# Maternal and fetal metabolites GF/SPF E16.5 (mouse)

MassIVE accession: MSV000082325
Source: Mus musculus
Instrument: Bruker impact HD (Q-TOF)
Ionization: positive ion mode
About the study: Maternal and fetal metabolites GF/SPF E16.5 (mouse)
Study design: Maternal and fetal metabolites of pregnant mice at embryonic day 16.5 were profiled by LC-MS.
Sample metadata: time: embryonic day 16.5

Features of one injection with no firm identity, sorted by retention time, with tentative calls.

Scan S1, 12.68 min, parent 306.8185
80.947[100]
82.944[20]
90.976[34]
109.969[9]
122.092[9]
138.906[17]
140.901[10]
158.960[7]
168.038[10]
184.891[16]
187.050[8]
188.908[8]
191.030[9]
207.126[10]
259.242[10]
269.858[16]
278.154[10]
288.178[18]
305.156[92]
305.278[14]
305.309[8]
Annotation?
Likely inorganic or metal-containing ion.

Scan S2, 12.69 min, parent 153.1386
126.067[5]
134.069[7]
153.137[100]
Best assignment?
Best ion formula, uncertain: C9H17N2+. This scan alone may not settle the call.

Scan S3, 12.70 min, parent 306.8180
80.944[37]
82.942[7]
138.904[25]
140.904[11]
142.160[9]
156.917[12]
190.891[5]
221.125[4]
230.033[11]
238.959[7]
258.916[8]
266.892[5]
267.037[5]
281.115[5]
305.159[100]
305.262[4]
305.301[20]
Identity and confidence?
Likely inorganic or metal-containing ion. This scan alone may not settle the call.

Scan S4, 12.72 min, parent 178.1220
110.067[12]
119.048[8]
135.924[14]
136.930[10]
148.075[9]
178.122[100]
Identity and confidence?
Composition C11H16NO+; not identified further. This scan alone may not settle the call.

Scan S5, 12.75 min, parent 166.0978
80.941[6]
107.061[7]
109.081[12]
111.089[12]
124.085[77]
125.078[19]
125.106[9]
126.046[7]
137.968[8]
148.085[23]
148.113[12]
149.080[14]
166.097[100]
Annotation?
Best ion formula, uncertain: C8H12N3O+. This scan alone may not settle the call.

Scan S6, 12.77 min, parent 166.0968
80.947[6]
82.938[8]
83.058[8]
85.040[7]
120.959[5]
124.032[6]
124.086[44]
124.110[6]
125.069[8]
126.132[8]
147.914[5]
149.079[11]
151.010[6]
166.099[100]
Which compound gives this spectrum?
Mass differences fit C2H2O to 124.086.

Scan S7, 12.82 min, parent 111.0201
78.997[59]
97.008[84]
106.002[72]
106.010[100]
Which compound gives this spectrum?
Best ion formula, uncertain: C2H8O3P+.

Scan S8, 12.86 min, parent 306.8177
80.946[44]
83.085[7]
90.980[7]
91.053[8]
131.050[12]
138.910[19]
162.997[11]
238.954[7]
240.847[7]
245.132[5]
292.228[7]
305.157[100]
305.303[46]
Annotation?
Likely inorganic or metal-containing ion. This scan alone may not settle the call.

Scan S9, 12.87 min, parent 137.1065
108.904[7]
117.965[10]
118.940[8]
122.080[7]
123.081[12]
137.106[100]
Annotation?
Best ion formula, uncertain: C8H13N2+.

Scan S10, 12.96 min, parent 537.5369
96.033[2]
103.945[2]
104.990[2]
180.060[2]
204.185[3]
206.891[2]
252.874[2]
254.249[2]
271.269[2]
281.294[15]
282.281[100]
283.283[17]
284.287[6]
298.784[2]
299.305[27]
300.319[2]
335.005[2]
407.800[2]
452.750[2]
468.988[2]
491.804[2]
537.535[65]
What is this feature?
Best ion formula, uncertain: C34H69N2O2+.

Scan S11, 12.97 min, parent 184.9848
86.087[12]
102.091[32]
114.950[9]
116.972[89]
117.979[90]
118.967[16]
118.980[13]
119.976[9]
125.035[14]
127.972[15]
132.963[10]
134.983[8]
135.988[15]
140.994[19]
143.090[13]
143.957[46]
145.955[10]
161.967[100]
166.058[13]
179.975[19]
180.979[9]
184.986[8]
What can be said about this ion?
Likely inorganic or metal-containing ion.

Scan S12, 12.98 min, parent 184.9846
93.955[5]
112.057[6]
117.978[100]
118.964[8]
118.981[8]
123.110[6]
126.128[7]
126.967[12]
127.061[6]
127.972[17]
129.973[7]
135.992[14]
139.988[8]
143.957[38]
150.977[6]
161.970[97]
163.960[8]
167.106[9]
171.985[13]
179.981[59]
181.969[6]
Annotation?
Likely inorganic or metal-containing ion.

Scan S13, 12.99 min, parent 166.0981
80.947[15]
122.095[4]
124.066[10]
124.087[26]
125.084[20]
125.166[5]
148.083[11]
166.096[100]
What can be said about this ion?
Best ion formula, uncertain: C8H12N3O+. This scan alone may not settle the call.
Annotated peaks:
- 124.087: C6H10N3+ (loss of C2H2O)
- 166.096: C8H12N3O+ precursor

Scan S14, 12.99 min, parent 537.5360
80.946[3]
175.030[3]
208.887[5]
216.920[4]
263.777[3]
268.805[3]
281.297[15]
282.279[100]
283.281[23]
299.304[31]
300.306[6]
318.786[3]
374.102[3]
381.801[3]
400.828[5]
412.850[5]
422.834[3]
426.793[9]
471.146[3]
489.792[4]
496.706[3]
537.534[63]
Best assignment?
Tentatively N-[2-(hexadecanoylamino)ethyl]hexadecanamide, CCCCCCCCCCCCCCCC(=O)NCCNC(=O)CCCCCCCCCCCCCCC or a related isomer (C34H68N2O2, [M+H]+). Class: Fatty Acyls. This scan alone may not settle the call.
Annotated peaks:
- 282.279: C18H36NO+
- 299.304: C18H39N2O+
- 537.534: C34H69N2O2+ precursor
Candidates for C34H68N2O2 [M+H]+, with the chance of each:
- N-[2-(hexadecanoylamino)ethyl]hexadecanamide, CCCCCCCCCCCCCCCC(=O)NCCNC(=O)CCCCCCCCCCCCCCC 67%
- none of these 33%

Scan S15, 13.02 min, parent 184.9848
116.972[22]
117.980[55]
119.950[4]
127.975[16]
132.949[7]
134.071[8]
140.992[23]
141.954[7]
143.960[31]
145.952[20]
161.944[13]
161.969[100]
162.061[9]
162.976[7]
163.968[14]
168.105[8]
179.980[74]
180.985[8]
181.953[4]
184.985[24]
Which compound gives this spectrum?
Likely inorganic or metal-containing ion.

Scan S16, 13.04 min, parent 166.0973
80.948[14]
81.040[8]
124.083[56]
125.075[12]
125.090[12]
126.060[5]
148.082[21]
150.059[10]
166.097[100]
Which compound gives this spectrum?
Composition C8H12N3O+; not identified further. This scan alone may not settle the call.

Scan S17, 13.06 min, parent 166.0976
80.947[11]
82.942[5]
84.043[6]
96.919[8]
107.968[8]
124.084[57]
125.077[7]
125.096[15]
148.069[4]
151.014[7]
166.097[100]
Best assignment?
Best ion formula, uncertain: C8H12N3O+. This scan alone may not settle the call.

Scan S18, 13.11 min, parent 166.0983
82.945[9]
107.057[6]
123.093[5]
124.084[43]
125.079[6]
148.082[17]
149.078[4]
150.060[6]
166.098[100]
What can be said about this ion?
Best ion formula, uncertain: C8H12N3O+. This scan alone may not settle the call.

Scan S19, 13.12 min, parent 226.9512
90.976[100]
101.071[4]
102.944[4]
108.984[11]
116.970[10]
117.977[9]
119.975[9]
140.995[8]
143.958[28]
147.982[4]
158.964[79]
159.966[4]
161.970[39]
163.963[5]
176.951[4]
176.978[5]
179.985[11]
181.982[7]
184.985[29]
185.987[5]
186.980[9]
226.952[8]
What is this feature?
Likely inorganic or metal-containing ion.

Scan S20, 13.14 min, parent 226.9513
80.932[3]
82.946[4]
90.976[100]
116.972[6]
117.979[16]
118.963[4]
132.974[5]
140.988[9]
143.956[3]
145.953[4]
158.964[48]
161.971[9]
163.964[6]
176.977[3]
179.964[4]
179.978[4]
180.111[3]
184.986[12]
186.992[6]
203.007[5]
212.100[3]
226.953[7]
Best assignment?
Likely inorganic or metal-containing ion.

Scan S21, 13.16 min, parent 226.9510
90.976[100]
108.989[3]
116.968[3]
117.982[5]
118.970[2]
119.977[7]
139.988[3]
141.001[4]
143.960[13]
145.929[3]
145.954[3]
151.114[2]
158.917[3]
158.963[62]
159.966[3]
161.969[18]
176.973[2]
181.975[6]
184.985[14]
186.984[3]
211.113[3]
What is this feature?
Likely inorganic or metal-containing ion.

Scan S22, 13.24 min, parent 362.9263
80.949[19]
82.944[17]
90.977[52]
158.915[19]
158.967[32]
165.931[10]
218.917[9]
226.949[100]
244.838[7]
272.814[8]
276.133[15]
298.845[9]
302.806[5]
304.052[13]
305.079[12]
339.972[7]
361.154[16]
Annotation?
Likely inorganic or metal-containing ion. This scan alone may not settle the call.
